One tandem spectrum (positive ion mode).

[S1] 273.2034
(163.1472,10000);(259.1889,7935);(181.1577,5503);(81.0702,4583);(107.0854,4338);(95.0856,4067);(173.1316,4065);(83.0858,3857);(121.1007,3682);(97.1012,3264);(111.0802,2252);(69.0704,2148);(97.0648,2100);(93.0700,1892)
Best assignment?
Small ions: 69.0704 C5H9+. Observed at 738 s.

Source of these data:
Listed for the study as a whole: Synechococcus, environmental samples
Mass spectrometer: Q Exactive
Sample: method: Pos mode, MS2
Dataset: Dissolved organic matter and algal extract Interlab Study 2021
Keywords: Marine water, Phytoplankton
